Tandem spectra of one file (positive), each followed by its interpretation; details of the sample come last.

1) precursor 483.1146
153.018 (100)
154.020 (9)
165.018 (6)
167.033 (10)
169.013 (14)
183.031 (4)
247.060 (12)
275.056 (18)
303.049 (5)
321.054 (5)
Small ions: 165.018 C8H5O4+. RT 1.2 min.

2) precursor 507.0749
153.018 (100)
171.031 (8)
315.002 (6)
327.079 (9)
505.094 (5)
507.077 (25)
Tentative composition C20H20NaO14+. Confidence 0.81. RT 1.2 min.
Assigned peaks: 507.077: precursor; 153.018: C7H5O4+

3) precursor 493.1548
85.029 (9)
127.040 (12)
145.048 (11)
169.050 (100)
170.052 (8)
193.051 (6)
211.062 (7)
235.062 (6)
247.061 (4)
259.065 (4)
Tentative composition C20H29O14+. Confidence 0.57. RT 1.4 min.
Assigned peaks: 169.050: C8H9O4+; 85.029: C4H5O2+

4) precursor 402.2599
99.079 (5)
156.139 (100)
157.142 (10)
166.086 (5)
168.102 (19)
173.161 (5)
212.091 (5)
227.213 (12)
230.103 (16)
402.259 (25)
Small ions: 168.102 C9H14NO2+, 156.139 C9H18NO+. RT 1.6 min.

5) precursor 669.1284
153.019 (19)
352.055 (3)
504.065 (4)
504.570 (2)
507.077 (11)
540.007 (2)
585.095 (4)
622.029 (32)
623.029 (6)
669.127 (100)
Likely formula C26H30O19 ([M+Na]+, ion C26H30NaO19+). RT 1.8 min.

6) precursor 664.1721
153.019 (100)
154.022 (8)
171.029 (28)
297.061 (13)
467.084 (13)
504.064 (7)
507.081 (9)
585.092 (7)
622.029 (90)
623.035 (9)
Likely formula C26H30O19 ([M+NH4]+, ion C26H34NO19+). Confidence 0.75. RT 1.9 min.
Assigned peaks: 507.081: C15H23O19+; 467.084: C23H17NO10+•; 297.061: C13H13O8+; 171.029: C7H7O5+; 153.019: C7H5O4+

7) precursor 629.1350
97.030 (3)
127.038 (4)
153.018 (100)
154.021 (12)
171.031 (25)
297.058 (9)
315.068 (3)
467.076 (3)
Likely formula C26H28O18 ([M+H]+, ion C26H29O18+). Confidence 0.85. RT 1.9 min.
Assigned peaks: 153.018: C7H5O4+

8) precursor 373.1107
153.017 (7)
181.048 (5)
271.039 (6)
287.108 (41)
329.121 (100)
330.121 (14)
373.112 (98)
Formula candidates: C20H19ClFN2O2+ (score 0.31, explains 69%). Precursor loses CO2 to 329.121. RT 2.0 min.

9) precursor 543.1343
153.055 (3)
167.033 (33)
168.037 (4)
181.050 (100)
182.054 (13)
Formula candidates: C17H28N4O14P+ (score 0.22, explains 100%). RT 2.2 min.

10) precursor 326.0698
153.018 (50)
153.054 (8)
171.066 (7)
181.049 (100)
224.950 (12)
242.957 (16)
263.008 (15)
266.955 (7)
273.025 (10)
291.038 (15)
Small ions: 171.066 C9H7N4+. RT 2.6 min.

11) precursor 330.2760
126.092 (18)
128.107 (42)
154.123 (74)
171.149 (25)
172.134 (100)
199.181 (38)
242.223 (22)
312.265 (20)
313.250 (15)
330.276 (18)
Precursor loses NH3 to 313.250, H2O to 312.265. Small ions: 171.149 C9H19N2O+, 128.107 C7H14NO+, 126.092 C7H12NO+. RT 2.9 min.

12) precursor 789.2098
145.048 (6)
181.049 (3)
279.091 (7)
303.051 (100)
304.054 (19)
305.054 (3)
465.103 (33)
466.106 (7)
The ion is C33H41O22+. RT 3.0 min.

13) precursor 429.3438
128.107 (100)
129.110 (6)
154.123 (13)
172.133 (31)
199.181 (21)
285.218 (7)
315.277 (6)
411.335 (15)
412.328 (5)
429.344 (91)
Formula candidates: C22H45N4O4+ (score 0.58, explains 58%). The first would be C22H44N4O4 as [M+H]+. Assuming C22H45N4O4+: fragment formulas: 285.218 C15H29N2O3+, 199.181 C11H23N2O+, 172.133 C9H18NO2+, 154.123 C9H16NO+, 128.107 C7H14NO+. RT 3.2 min.

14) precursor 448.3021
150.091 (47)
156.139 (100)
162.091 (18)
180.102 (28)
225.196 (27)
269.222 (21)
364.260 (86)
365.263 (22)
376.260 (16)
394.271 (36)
Likely formula C21H41N3O7 ([M+H]+, ion C21H42N3O7+). Confidence 0.84. RT 3.3 min.
Assigned peaks: 376.260: C21H34N3O3+ loss of H8O4; 364.260: C20H34N3O3+ loss of CH8O4; 269.222: C15H29N2O2+; 225.196: C13H25N2O+; 180.102: C10H14NO2+; 162.091: C10H12NO+; 156.139: C9H18NO+; 150.091: C9H12NO+

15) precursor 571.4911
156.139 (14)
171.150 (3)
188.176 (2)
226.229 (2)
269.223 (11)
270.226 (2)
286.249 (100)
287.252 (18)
Likely formula C15H31N3O2 ([2M+H]+, ion C30H63N6O4+). Another ion of the same compound would help confirm this. Confidence 0.78. RT 3.3 min.
Assigned peaks: 286.249: C15H32N3O2+; 269.223: C15H29N2O2+; 156.139: C9H18NO+

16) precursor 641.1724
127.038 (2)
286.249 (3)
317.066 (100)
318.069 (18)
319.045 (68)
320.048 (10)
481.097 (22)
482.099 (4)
[M+H]+ of C28H32O17; probably Isorhamnetin-3,7-di-O-glucoside, COc1cc(-c2oc3cc(OC4OC(CO)C(O)C(O)C4O)cc(O)c3c(=O)c2OC2OC(CO)C(O)C(O)C2O)ccc1O or a near isomer. Confidence 0.85. RT 3.4 min.
Structure candidates for C28H32O17 [M+H]+, most likely first: Isorhamnetin-3,7-di-O-glucoside, COc1cc(-c2oc3cc(OC4OC(CO)C(O)C(O)C4O)cc(O)c3c(=O)c2OC2OC(CO)C(O)C(O)C2O)ccc1O, p=13%; Isorhamnetin 3-gentiobioside, COc1cc(-c2oc3cc(O)cc(O)c3c(=O)c2OC2OC(COC3OC(CO)C(O)C(O)C3O)C(O)C(O)C2O)ccc1O, p=7%; COc1cc(-c2oc3cc(O)cc(O)c3c(=O)c2OC2OC(CO)C(O)C(O)C2O)ccc1OC1OC(CO)C(O)C(O)C1O, p=5%; none of these, p=75%
Assigned peaks: 481.097: C21H21O13+; 319.045: C15H11O8+; 317.066: C16H13O7+

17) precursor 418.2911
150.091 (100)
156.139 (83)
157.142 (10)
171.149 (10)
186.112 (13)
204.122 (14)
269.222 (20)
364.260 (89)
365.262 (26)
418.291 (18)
Formula candidates: C20H40N3O6+ (score 0.81, explains 69%). The first would be C20H39N3O6 as [M+H]+. Assuming C20H40N3O6+: main product ions: 364.260 C20H34N3O3+, 269.222 C15H29N2O2+, 204.122 C9H18NO4+, 186.112 C9H16NO3+, 171.149 C9H19N2O+, 156.139 C9H18NO+, 150.091 C9H12NO+. Precursor loses 3 H2O to 364.260. RT 3.4 min.

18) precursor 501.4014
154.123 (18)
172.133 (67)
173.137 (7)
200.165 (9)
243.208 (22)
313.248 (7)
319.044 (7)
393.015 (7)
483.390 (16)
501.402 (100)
Tentative composition C26H53N4O5+. Confidence 0.57. RT 3.5 min.
Assigned peaks: 501.402: precursor; 483.390: C26H51N4O4+ loss of H2O; 313.248: C17H33N2O3+; 200.165: C11H22NO2+; 172.133: C9H18NO2+; 154.123: C9H16NO+

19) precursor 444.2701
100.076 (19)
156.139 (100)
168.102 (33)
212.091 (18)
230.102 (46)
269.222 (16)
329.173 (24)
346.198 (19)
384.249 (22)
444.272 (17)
Precursor loses C2H4O2 to 384.249. Small ions: 100.076 C5H10NO+. RT 3.6 min.

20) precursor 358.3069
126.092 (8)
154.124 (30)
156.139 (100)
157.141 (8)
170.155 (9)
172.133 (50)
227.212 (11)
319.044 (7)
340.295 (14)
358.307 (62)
Likely formula C19H39N3O3 ([M+H]+, ion C19H40N3O3+). Confidence 0.86. RT 3.7 min.
Assigned peaks: 358.307: precursor; 340.295: C19H38N3O2+ loss of H2O; 227.212: C13H27N2O+; 172.133: C9H18NO2+; 156.139: C9H18NO+; 154.124: C9H16NO+; 126.092: C7H12NO+

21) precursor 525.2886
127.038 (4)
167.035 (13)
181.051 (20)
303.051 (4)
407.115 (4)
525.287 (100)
Tentative composition C22H46NaO12+. Another ion of the same compound would help confirm this. RT 3.8 min.

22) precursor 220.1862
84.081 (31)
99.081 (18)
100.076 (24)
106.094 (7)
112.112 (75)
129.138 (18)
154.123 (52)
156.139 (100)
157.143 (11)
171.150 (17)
Unknown. RT 3.8 min.

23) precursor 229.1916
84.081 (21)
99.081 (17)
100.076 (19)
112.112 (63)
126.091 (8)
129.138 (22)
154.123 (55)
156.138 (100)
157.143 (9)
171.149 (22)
Likely formula C12H24N2O2 ([M+H]+, ion C12H25N2O2+). Confidence 0.88. RT 3.8 min.
Assigned peaks: 171.149: C9H19N2O+ loss of C3H6O; 156.138: C9H18NO+ loss of C3H7NO; 154.123: C9H16NO+ loss of C3H9NO; 129.138: C7H17N2+; 126.091: C7H12NO+; 112.112: C7H14N+; 100.076: C5H10NO+; 99.081: C6H11O+; 84.081: C5H10N+

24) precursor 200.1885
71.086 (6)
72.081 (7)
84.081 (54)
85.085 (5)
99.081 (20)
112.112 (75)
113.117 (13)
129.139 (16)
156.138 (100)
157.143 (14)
Small ions: 156.138 C9H18NO+, 129.139 C7H17N2+. RT 3.9 min.

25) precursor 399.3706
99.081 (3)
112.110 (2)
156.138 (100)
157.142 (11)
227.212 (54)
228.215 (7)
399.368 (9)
Formula candidates: C22H47N4O2+ (score 0.09, explains 69%). Small ions: 156.138 C9H18NO+. RT 3.9 min.

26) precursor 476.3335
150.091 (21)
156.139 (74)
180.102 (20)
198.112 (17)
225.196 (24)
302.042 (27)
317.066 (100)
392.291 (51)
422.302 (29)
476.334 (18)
Tentative composition C23H46N3O7+. Confidence 0.69. RT 3.9 min.
Assigned peaks: 476.334: precursor; 422.302: C23H40N3O4+ loss of 3 H2O; 392.291: C22H38N3O3+ loss of CH8O4; 225.196: C13H25N2O+; 198.112: C10H16NO3+; 180.102: C10H14NO2+; 156.139: C9H18NO+; 150.091: C9H12NO+

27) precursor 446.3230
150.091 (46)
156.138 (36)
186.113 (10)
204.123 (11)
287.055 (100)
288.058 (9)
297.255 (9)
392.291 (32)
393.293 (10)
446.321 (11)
Precursor loses 3 H2O to 392.291. Small ions: 156.138 C9H18NO+, 150.091 C9H12NO+. RT 4.0 min.

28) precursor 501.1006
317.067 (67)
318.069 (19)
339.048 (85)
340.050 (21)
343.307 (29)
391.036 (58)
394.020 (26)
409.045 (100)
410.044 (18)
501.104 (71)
Precursor loses C6H10O5 to 339.048. RT 4.1 min.

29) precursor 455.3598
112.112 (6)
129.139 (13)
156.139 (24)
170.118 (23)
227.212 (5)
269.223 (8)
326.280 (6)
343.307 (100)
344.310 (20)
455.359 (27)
Formula candidates: C24H47N4O4+ (score 0.35, explains 57%). Small ions: 170.118 C9H16NO2+, 129.139 C7H17N2+, 112.112 C7H14N+. RT 4.2 min.

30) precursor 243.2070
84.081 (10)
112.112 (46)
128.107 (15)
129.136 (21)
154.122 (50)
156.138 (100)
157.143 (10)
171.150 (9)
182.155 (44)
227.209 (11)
Likely formula C13H26N2O2 ([M+H]+, ion C13H27N2O2+). Confidence 0.74. RT 4.2 min.
Assigned peaks: 182.155: C11H20NO+ loss of C2H7NO; 171.150: C9H19N2O+ loss of C4H8O; 156.138: C9H18NO+ loss of C4H9NO; 154.122: C9H16NO+ loss of C4H11NO; 128.107: C7H14NO+; 112.112: C7H14N+; 84.081: C5H10N+

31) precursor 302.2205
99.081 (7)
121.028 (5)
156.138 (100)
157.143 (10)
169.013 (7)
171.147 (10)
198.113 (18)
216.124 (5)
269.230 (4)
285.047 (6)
Small ions: 156.138 C9H18NO+. RT 4.5 min.

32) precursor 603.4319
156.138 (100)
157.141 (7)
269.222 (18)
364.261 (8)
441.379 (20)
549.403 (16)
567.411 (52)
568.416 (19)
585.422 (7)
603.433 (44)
Precursor loses 2 H2O to 567.411, C6H10O5 to 441.379. Small ions: 156.138 C9H18NO+. RT 4.5 min.

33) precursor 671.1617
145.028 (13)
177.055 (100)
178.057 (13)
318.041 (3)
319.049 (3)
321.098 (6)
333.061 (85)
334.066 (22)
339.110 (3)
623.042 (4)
[M+H]+ of C32H30O16; a weak lead is Patuletin 3-(6''-(E)-feruloylglucoside), COc1cc(C=CC(=O)OCC2OC(Oc3c(-c4ccc(O)c(O)c4)oc4cc(O)c(OC)c(O)c4c3=O)C(O)C(O)C2O)ccc1O or something close to it. Likely class: Flavonoids. Confidence 0.52. RT 4.5 min.
Structure candidates for C32H30O16 [M+H]+, most likely first: Patuletin 3-(6''-(E)-feruloylglucoside), COc1cc(C=CC(=O)OCC2OC(Oc3c(-c4ccc(O)c(O)c4)oc4cc(O)c(OC)c(O)c4c3=O)C(O)C(O)C2O)ccc1O, p=15%; COc1cc(C=CC(=O)OCC2OC(Oc3cc4oc(-c5ccc(O)c(O)c5)c(O)c(=O)c4c(O)c3OC)C(O)C(O)C2O)ccc1O (in silico), p=7%; none of these, p=78%
Assigned peaks: 333.061: C16H13O8+; 177.055: C10H9O3+; 145.028: C9H5O2+

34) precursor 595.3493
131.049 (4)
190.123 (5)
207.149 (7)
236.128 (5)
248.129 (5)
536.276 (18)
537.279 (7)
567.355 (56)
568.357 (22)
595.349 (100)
Tentative composition C33H47N4O6+. Confidence 0.51. RT 4.5 min.
Assigned peaks: 595.349: precursor; 567.355: C32H47N4O5+ loss of CO; 536.276: C30H38N3O6+ loss of C3H9N; 248.129: C14H18NO3+; 236.128: C13H18NO3+; 207.149: C12H19N2O+; 190.123: C12H16NO+; 131.049: C9H7O+

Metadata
Source given for the study: food metagenome
MS platform: maXis
Material: marigold
Method: dilution 1x
Title: GFOP - subsets - Qemistree
Repository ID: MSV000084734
